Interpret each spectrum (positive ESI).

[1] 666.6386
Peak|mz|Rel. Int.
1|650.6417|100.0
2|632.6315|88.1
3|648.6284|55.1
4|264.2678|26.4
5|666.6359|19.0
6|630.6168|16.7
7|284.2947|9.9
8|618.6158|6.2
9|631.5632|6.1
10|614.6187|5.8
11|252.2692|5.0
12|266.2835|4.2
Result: The ion is C42H84NO4+. Retention time: 521 s.

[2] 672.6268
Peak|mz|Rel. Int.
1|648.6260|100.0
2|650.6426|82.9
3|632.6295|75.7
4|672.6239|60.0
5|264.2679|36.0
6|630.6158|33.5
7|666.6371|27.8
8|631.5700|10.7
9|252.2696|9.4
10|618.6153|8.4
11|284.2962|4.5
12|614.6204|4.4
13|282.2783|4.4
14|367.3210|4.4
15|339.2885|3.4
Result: The ion is C42H83NNaO3+. This ion alone may not settle the call. Retention time: 521 s.

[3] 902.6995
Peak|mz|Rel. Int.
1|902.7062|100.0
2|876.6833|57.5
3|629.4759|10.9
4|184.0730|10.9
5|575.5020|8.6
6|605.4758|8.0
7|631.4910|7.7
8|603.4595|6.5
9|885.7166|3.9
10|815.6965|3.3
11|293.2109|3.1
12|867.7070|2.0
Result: Best ion formula, uncertain: C52H97NNaO9+. This ion alone may not settle the call. Retention time: 522 s.

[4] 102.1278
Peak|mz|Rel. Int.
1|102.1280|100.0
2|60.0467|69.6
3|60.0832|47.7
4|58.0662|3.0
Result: Best ion formula, uncertain: C6H16N+. Retention time: 523 s.

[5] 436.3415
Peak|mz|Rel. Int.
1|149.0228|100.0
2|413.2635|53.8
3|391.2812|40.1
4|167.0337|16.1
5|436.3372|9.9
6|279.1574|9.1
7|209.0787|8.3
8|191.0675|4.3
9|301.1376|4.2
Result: The ion is C26H46NO4+. Likely class: Benzene and substituted derivatives. A better scan would help confirm this. Retention time: 524 s.
Structure candidates for C26H42O4 [M+NH4]+, most likely first: Dinonyl phthalate, CCCCCCCCCOC(=O)c1ccccc1C(=O)OCCCCCCCCC, p=20%; 2-octadecoxycarbonylbenzoic acid, CCCCCCCCCCCCCCCCCCOC(=O)c1ccccc1C(=O)O, p=6%; Octyl decyl phthalate, CCCCCCCCCCOC(=O)c1ccccc1C(=O)OCCCCCCCC, p=5%; 2-(2-methylheptadecan-4-yloxycarbonyl)benzoic acid, CCCCCCCCCCCCCC(CC(C)C)OC(=O)c1ccccc1C(=O)O, p=4%; 2-(16-methylheptadecan-5-yloxycarbonyl)benzoic acid, CCCCC(CCCCCCCCCCC(C)C)OC(=O)c1ccccc1C(=O)O, p=4%; none of these, p=61%
Fragment ions: 149.0228: C8H5O3+; 167.0337: C8H7O4+; 279.1574: C16H23O4+; 436.3372: C26H46NO4+ (precursor)

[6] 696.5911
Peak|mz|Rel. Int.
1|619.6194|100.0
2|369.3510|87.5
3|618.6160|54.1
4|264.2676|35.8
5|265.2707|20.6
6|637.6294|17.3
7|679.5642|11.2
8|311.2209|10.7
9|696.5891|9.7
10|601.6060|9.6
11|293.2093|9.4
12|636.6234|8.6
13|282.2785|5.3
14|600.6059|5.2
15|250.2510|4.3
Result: Best ion formula, uncertain: C45H78NO4+. Retention time: 524 s.

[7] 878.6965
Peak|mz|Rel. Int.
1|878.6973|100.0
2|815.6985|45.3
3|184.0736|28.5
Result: Best ion formula, uncertain: C52H97NO7P+. Retention time: 525 s.

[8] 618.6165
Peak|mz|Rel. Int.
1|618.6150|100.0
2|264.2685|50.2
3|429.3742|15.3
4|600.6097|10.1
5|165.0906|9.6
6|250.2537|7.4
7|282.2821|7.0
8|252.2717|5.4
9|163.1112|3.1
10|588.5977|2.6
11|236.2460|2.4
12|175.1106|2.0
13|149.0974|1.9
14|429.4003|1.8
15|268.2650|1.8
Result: Best ion formula, uncertain: C41H80NO2+. Retention time: 526 s.
Fragment ions: 163.1112: C11H15O+; 165.0906: C10H13O2+; 175.1106: C12H15O+; 250.2537: C17H32N+; 264.2685: C18H34N+; 600.6097: C41H78NO+ (H2O lost); 618.6150: C41H80NO2+ (precursor)

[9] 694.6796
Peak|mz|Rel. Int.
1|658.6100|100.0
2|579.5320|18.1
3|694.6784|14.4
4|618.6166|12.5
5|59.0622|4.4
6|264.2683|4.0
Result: Likely inorganic or metal-containing ion. Retention time: 526 s.

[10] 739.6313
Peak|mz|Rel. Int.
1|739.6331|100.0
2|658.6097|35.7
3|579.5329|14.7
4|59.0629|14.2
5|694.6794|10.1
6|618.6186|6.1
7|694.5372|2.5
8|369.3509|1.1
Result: Best ion formula, uncertain: C47H83N2O4+. This ion alone may not settle the call. Retention time: 527 s.
Fragment ions: 579.5329: C37H71O4+; 618.6186: C41H80NO2+; 658.6097: C43H80NO3+ (C4H3NO lost); 739.6331: C47H83N2O4+ (precursor)

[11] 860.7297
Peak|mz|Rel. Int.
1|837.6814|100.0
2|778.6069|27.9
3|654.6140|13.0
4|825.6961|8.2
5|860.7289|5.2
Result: The ion is C53H98NO7+. A better scan would help confirm this. Much of the strong signal is not assigned to this ion. Retention time: 528 s.

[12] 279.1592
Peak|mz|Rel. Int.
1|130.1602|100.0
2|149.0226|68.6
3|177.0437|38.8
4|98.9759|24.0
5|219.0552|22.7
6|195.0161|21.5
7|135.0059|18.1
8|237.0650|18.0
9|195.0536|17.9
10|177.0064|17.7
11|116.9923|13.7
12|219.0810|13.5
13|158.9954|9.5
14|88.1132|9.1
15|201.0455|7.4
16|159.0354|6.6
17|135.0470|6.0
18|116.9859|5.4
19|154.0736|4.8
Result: Best ion formula, uncertain: C16H23O4+. Much of the strong signal is not assigned to this ion. Retention time: 528 s.

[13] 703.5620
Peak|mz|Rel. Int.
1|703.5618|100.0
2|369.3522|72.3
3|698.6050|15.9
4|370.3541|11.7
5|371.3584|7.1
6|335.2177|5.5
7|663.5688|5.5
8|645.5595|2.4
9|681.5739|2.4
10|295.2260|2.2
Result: Best ion formula, uncertain: C45H76NaO4+. Retention time: 529 s.
Fragment ions: 335.2177: C18H32NaO4+; 369.3522: C27H45+; 703.5618: C45H76NaO4+ (precursor)

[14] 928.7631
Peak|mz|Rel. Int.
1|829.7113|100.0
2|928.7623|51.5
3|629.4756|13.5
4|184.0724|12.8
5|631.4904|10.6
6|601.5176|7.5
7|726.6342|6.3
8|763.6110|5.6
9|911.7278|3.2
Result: Best ion formula, uncertain: C57H102NO8+. Retention time: 530 s.
Fragment ions: 184.0724: C9H12O4+•; 601.5176: C39H69O4+; 629.4756: C39H65O6+; 631.4904: C39H67O6+; 763.6110: C46H83O8+; 829.7113: C56H93O4+ (CH9NO4 lost); 928.7623: C57H102NO8+ (precursor)

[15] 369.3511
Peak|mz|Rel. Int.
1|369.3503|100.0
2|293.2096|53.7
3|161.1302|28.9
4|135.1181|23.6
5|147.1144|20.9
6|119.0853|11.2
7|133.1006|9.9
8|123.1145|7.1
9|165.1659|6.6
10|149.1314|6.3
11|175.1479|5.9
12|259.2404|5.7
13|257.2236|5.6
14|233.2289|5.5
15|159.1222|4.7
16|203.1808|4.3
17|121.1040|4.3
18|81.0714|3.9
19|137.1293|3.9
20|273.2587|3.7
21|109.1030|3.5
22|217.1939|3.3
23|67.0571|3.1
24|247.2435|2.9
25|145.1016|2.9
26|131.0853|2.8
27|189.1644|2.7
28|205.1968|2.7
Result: The ion is C27H45+. A better scan would help confirm this. Retention time: 531 s.

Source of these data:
Source: Homo sapiens
Material: plasma
Project: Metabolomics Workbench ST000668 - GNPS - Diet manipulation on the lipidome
